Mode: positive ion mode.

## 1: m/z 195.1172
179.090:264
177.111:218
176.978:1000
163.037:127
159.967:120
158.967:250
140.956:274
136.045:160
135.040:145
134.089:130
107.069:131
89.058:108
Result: Neutral losses: C3H9N to 136.045. Observed at 1.4 min.

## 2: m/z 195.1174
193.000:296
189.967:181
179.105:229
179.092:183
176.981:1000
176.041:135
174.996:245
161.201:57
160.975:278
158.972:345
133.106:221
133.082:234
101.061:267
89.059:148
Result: No annotation. Observed at 2.1 min.

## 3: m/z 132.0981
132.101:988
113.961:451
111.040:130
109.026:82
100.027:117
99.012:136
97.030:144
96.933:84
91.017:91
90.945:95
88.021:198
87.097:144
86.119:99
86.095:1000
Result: Not annotated. Observed at 2.2 min.

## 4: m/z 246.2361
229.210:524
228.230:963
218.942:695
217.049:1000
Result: Tentative composition C14H30NO2+. The selected precursor is its M+2 isotope peak. Observed at 4.0 min.

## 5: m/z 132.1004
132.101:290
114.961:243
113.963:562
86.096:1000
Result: C6H14NO2+; most likely C6H13NO2 as [M+H]+. No structure assigned. This scan alone may not settle the call. Observed at 4.2 min.
Peaks:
  132.101: C6H14NO2+ precursor
  86.096: C5H12N+
Structure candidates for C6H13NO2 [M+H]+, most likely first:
  Isoleucine, CCC(C)C(N)C(=O)O (17%)
  Leucine, CC(C)CC(N)C(=O)O (5%)
  not listed (78%)

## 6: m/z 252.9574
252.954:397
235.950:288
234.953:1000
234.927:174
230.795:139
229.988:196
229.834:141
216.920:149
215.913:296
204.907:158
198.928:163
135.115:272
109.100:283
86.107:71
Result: Likely inorganic or metal-containing ion. This scan alone may not settle the call. Observed at 4.6 min.

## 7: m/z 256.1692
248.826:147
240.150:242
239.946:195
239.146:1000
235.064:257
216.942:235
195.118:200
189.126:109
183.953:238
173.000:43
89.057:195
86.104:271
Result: Candidate ion formulas, none certain: C17H22NO+, score 0.92. Top candidate: [M+H]+ of C17H21NO. Under C17H22NO+: main product ions: 239.146 C17H19O+, 195.118 C15H15+, 189.126 C13H17O+. Observed at 4.8 min.

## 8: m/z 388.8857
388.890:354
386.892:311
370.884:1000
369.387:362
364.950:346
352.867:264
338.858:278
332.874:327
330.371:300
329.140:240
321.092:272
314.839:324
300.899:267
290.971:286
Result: Neutral losses: 2 H2O to 352.867. Observed at 5.5 min.

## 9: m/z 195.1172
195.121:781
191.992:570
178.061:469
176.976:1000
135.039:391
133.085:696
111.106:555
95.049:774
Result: Tentative composition C15H15+. This ion alone may not settle the call. Observed at 6.5 min.

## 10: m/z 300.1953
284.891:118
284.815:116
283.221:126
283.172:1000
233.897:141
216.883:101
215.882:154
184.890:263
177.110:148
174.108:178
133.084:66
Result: Tentative composition C19H26NO2+. Some main peaks are unassigned, so the spectrum may be mixed. Observed at 8.1 min.

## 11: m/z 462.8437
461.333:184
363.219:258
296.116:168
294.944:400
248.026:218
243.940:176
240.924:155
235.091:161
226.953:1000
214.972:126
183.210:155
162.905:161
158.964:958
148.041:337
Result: Likely inorganic or metal-containing ion. This scan alone may not settle the call. Observed at 9.7 min.

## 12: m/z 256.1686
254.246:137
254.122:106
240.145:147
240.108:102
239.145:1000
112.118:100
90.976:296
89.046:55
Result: Candidate ion formulas, none certain: C17H22NO+, score 0.54. Top candidate: [M+H]+ of C17H21NO. Observed at 9.7 min.

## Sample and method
Instrument: maXis
Preparation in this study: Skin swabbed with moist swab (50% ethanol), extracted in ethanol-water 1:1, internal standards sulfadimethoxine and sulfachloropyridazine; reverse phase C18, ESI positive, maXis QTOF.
Run type: pooled QC
Method: C18 reverse phase, ESI positive, maXis
Dataset: Shiseido skin samples
Accession: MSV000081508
